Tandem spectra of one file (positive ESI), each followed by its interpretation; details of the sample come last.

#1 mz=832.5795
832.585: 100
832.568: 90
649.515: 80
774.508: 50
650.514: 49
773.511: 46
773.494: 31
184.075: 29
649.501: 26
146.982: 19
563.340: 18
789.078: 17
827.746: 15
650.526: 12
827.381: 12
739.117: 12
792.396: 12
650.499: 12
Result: Tentatively the lipid PC 38:4 (C46H84NO8P, [M+Na]+). Confidence 0.56. The spectrum may be mixed. RT 11.8 min. Collision energy 15.
Peak formulas, by exact mass: 146.982 C2H5NaO4P+; 563.340 C29H51NNaO6P+•; 773.511 C43H75NaO8P+; 774.508 C42H74NNaO8P+; 832.585 precursor

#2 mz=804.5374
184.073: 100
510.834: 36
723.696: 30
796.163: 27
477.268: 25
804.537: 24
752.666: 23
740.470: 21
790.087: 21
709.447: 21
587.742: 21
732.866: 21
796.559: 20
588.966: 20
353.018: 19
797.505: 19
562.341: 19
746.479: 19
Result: Ion formula probably C42H79NO11P+. The spectrum may be mixed. RT 12.0 min. Collision energy 15.

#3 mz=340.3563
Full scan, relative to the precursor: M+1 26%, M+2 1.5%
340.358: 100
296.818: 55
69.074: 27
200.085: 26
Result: The ion is C22H46NO+. A better scan would help confirm this. Much of the strong signal is not assigned to this ion. RT 12.2 min. Collision energy 15.

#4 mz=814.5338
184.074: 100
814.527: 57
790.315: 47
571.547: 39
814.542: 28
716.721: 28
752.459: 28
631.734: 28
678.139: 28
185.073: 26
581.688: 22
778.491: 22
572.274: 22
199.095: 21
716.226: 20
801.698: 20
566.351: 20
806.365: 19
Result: Ion formula probably C45H78NNaO8P+. Another ion of the same compound would help confirm this. The spectrum may be mixed. RT 12.3 min. Collision energy 15.

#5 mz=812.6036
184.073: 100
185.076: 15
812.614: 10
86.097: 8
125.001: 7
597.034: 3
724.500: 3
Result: Probably PC 38:4, C46H84NO8P, as [M+H]+. What was isolated is the M+2 isotope of that ion. Confidence 0.80. The spectrum may be mixed. RT 12.4 min. Collision energy 15.

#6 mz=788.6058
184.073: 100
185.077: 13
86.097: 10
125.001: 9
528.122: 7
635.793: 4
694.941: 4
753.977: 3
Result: Ion formula probably C44H85NO8P+. What was isolated is the M+2 isotope of that ion. Confidence 0.83. The spectrum may be mixed. RT 12.5 min. Collision energy 15.

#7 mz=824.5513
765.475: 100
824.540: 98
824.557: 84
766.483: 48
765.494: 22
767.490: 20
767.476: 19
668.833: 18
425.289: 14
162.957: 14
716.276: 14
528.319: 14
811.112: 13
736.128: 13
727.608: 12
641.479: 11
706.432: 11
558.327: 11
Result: Ion formula probably C44H84KNO8P+. Another ion of the same compound would help confirm this. The spectrum may be mixed. RT 12.6 min. Collision energy 15.

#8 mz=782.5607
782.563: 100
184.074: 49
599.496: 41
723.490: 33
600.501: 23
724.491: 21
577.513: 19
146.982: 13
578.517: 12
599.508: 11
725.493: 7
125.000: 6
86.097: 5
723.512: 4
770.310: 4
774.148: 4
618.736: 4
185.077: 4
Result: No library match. Formula: undetermined. Precursor loses C3H9N to 723.490. The spectrum may be mixed. RT 12.6 min. Collision energy 15.

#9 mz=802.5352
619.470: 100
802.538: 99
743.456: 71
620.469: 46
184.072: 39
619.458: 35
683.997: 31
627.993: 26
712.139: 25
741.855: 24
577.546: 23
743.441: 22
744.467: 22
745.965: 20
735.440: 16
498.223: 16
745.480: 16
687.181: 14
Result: Ion formula probably C44H78NNaO8P+. The spectrum may be mixed. RT 12.6 min. Collision energy 15.

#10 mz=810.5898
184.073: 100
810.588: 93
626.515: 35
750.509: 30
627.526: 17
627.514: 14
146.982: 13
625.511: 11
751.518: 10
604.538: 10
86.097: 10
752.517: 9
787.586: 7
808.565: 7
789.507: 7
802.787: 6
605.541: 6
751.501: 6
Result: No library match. Formula: undetermined. The spectrum may be mixed. RT 13.3 min. Collision energy 15.

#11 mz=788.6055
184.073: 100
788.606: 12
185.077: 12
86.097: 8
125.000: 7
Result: Ion formula probably C44H85NO8P+. Class: Glycerophospholipids. What was isolated is the M+2 isotope of that ion. Confidence 0.87. The spectrum may be mixed. RT 13.4 min. Collision energy 15.

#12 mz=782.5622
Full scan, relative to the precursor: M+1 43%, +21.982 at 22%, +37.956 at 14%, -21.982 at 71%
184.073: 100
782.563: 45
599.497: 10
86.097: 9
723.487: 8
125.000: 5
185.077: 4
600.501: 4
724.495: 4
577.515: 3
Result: Ion formula probably C42H82NNaO8P+. Confidence 0.64. RT 13.4 min. Collision energy 15.
Peak formulas, by exact mass: 86.097 C5H12N+; 782.563 precursor

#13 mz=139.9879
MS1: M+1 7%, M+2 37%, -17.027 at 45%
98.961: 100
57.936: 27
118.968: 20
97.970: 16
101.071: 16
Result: Likely inorganic or metal-containing ion. A better scan would help confirm this. Confidence 0.78. RT 13.5 min. Collision energy 15.

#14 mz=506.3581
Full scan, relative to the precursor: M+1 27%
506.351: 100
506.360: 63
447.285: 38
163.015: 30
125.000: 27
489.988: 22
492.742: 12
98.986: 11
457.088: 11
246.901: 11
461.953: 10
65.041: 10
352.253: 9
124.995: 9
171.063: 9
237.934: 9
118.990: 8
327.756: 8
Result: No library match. Formula candidates: C24H54NNaO6P+ (score 0.09, explains 46%). Precursor loses C3H9N to 447.285. RT 13.6 min. Collision energy 15.

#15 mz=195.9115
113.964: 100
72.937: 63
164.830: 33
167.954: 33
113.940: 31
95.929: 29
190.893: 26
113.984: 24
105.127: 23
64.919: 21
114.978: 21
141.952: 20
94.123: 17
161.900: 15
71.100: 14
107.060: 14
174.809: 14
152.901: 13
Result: Likely inorganic or metal-containing ion. A better scan would help confirm this. Confidence 0.78. RT 13.7 min. Collision energy 15.

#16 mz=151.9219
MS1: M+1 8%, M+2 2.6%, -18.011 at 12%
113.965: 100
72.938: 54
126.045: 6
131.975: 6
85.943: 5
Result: Likely inorganic or metal-containing ion. A better scan would help confirm this. Confidence 0.77. RT 14.1 min. Collision energy 15.

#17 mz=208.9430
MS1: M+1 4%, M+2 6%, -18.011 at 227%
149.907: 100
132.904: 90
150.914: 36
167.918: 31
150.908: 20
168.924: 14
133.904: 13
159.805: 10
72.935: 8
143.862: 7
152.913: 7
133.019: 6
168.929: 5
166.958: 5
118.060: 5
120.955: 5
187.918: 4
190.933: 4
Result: Likely inorganic or metal-containing ion. Confidence 0.80. RT 14.2 min. Collision energy 15.

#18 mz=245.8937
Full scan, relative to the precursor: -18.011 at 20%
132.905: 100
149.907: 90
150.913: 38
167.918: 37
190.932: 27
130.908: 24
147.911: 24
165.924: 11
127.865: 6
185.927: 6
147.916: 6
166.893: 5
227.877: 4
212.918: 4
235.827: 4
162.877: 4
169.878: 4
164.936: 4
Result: Likely inorganic or metal-containing ion. Confidence 0.80. RT 14.2 min. Collision energy 15.

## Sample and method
Instrument: Waters SYNAPT G2-S
